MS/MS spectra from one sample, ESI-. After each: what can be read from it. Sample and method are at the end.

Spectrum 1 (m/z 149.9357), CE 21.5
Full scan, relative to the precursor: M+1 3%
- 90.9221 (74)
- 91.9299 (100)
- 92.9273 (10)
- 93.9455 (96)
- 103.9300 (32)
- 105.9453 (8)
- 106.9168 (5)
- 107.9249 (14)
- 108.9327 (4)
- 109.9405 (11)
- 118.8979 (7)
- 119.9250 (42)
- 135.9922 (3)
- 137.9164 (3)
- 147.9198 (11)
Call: Likely inorganic or metal-containing ion. Confidence 0.80. Elutes at 24.6 min.

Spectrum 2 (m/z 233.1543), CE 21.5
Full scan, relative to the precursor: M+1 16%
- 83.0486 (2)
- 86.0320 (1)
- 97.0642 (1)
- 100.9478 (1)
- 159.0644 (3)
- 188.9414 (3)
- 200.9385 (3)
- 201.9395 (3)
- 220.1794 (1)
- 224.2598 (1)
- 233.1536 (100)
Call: Likely inorganic or metal-containing ion. This scan alone may not settle the call. Confidence 0.78. Elutes at 24.6 min.

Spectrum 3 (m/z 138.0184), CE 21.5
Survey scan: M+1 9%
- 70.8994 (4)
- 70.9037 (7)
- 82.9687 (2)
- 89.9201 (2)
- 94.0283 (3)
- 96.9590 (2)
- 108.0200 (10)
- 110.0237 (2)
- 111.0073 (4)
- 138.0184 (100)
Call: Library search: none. No formula scored well. Losses from the precursor: HCN to 111.0073, CO to 110.0237, CO2 to 94.0283. Elutes at 24.6 min.

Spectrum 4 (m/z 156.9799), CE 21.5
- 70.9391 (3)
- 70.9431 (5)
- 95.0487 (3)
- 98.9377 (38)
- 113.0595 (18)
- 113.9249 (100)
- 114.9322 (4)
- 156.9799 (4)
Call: Likely inorganic or metal-containing ion. Confidence 0.80. The spectrum may be mixed. Elutes at 24.6 min.

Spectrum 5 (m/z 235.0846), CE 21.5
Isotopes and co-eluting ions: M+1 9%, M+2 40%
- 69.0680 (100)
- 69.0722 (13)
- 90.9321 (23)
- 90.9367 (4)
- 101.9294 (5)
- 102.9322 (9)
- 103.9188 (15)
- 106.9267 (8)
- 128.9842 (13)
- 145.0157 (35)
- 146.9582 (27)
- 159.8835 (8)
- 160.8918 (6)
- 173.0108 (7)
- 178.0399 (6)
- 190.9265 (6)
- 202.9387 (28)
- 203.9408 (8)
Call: Likely inorganic or metal-containing ion. This scan alone may not settle the call. Confidence 0.78. Elutes at 24.6 min.

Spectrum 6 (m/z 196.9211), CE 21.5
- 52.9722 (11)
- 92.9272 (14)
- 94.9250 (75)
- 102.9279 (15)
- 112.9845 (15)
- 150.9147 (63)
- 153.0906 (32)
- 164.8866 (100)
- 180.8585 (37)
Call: Likely inorganic or metal-containing ion. Confidence 0.80. The spectrum may be mixed. Elutes at 24.6 min.

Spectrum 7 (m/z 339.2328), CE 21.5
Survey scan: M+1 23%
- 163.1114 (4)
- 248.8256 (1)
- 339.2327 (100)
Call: [M-H]- of C23H32O2, probably 2,2`-Methylenebis(6-tert-butyl-p-cresol), Cc1cc(Cc2cc(C)cc(C(C)(C)C)c2O)c(O)c(C(C)(C)C)c1. Elutes at 24.6 min.

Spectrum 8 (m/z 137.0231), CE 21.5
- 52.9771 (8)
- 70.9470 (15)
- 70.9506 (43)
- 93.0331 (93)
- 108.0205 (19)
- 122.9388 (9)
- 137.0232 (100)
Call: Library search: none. No formula scored well. Losses from the precursor: CO2 to 93.0331. Elutes at 24.6 min.

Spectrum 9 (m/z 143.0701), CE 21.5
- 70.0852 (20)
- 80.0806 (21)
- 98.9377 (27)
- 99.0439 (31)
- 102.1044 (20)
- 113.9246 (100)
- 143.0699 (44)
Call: Likely inorganic or metal-containing ion. This scan alone may not settle the call. Confidence 0.78. The spectrum may be mixed. Elutes at 24.6 min.

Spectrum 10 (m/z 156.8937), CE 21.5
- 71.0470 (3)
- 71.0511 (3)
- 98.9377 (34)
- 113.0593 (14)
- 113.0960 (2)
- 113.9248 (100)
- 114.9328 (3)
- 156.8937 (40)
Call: Likely inorganic or metal-containing ion. Confidence 0.80. The spectrum may be mixed. Elutes at 24.6 min.

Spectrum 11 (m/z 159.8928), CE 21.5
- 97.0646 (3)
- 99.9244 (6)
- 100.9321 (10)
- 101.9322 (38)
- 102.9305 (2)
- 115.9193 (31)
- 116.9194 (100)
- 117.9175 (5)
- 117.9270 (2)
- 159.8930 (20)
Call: Likely inorganic or metal-containing ion. Confidence 0.80. The spectrum may be mixed. Elutes at 24.6 min.

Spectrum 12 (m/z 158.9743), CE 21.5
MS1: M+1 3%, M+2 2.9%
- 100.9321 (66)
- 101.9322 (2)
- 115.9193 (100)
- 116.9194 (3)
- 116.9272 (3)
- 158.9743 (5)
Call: Likely inorganic or metal-containing ion. Confidence 0.80. Elutes at 24.7 min.

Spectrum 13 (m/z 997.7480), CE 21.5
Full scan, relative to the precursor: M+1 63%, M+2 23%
- 110.8563 (2)
- 110.8647 (6)
- 255.2328 (22) (C16H31O2-)
- 269.2484 (21) (C17H33O2-)
- 279.2328 (38) (C18H31O2-)
- 391.2257 (3) (C19H36O6P-)
- 405.2411 (2) (C20H38O6P-)
- 415.2232 (1)
- 680.5366 (1)
- 708.2894 (1)
- 717.5067 (1)
- 727.4893 (1)
- 735.5173 (1)
- 741.5169 (1)
- 848.0441 (1)
- 997.7468 (100) (precursor)
Call: C57H106O11P-; most likely C57H107O11P as [M-H]-. No structure assigned. Confidence 0.81. Elutes at 24.7 min.
Structure candidates for C57H107O11P [M-H]-, most likely first: CCCCCC=CCC=CCCCCCCCC(=O)OC(COC(=O)CCCCCCCCCCCCCCC)COP(=O)(O)OCC(O)COC(=O)CCCCCCCCCCCCCCCC (in silico): 0.12; CCCCCC=CCC=CCCCCCCCC(=O)OC(COC(=O)CCCCCCCCCCCCCCCC)COP(=O)(O)OCC(O)COC(=O)CCCCCCCCCCCCCCC (in silico): 0.05; CCCCCC=CCC=CCCCCCCCC(=O)OC(COC(=O)CCCCCCCCCCCCCCCC)COP(=O)(O)OCC(CO)OC(=O)CCCCCCCCCCCCCCC (in silico): 0.03; other: 0.80

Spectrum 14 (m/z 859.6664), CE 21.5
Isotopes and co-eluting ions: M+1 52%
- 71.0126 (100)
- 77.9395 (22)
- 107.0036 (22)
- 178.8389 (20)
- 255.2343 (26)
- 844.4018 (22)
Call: Best ion formula, uncertain: C52H91O9-. This scan alone may not settle the call. Elutes at 24.7 min.

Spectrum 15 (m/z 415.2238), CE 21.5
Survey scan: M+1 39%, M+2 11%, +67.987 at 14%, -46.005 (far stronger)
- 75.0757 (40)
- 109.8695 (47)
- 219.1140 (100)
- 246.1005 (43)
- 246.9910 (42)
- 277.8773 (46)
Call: Best ion formula, uncertain: C23H31N2O5-. Much of the strong signal is not assigned to this ion. Elutes at 24.7 min.

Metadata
Organism or sample type: Solanum lycopersicum
Instrument: Thermo Q Exactive Plus Orbitrap
Study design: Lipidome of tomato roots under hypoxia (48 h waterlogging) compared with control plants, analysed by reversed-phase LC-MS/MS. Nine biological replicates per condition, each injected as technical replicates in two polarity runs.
Run details: strain: Moneymaker; treatment: hypoxia (48 h waterlogging); material: roots; method: C30 reversed phase, negative mode; extract: isopropanol/chloroform/methanol lipid extraction
Dataset: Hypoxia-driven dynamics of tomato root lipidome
